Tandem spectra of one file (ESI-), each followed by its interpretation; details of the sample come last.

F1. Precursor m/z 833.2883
297.0767(98) [C17H13O5-]  309.0765(113) [C18H13O5-]
309.1132(185) [C19H17O4-]  312.0995(85) [C18H16O5-•]
324.1000(61) [C19H16O5-•]  353.1027(113) [C20H17O6-]
356.0896(86) [C19H16O7-•]  368.0903(211) [C20H16O7-•]
371.1131(182) [C20H19O7-]  383.1136(180) [C21H19O7-]
509.3482(69)  727.2604(66) [C37H43O15-]
745.2709(66) [C37H45O16-]  833.2874(999) [C40H49O19- precursor]
Interpretation: Best ion formula, uncertain: C40H49O19-. Energy setting: 27.5.

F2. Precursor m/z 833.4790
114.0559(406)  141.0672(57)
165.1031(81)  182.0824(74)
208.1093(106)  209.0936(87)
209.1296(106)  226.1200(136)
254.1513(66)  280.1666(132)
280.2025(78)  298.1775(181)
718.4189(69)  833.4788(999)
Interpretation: Small ions: 141.0672 C6H9N2O2-, 114.0559 C5H8NO2-. No formula scored well. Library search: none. Energy setting: 27.5.

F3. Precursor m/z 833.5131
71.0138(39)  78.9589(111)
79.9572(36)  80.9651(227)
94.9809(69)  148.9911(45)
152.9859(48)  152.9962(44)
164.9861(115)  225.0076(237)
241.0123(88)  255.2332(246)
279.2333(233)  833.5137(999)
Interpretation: Small ions: 71.0138 C3H3O2-. No formula scored well. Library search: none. Energy setting: 27.5.

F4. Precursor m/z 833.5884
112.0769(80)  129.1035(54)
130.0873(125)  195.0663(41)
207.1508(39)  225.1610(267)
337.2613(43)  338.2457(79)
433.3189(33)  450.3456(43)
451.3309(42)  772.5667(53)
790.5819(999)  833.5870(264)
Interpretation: Losses from the precursor: HNCO to 790.5819. Small ions: 130.0873 C6H12NO2-, 129.1035 C6H13N2O-, 112.0769 C6H10NO-. No formula scored well. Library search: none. Energy setting: 27.5.

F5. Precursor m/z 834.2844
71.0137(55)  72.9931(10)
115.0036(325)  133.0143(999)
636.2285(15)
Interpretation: Small ions: 115.0036 C4H3O4-, 71.0137 C3H3O2-. No formula scored well. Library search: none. Energy setting: 27.5.

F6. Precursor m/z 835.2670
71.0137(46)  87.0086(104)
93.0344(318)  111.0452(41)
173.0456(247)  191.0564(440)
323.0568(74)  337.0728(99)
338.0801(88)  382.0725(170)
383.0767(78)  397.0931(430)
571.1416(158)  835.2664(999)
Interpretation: Small ions: 111.0452 C6H7O2-, 93.0344 C6H5O-, 87.0086 C3H3O3-, 71.0137 C3H3O2-. Often a marker: 93.0344 (phenolate); isomers are possible. No formula scored well. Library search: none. Energy setting: 27.5.

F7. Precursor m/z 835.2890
71.0138(75) [C3H3O2-]  72.9930(13)
89.0243(12)  115.0036(362) [C4H3O4-]
133.0142(999) [C4H5O5-]
Interpretation: Best ion formula, uncertain: C36H51O22-. Energy setting: 27.5.

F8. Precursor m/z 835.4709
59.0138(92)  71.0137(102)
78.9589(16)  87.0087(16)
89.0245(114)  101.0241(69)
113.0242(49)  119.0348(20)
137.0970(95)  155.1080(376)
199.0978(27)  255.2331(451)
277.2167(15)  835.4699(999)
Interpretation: Small ions: 155.1080 C9H15O2-, 137.0970 C9H13O-, 113.0242 C5H5O3-, 101.0241 C4H5O3-, 89.0245 C3H5O3-, 71.0137 C3H3O2-, 59.0138 C2H3O2-. Often a marker: 89.0245 (lactate); isomers are possible. No formula scored well. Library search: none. Energy setting: 27.5.

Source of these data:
Organism listed for the study: Coptis chinensis
Instrument: Q Exactive
Study: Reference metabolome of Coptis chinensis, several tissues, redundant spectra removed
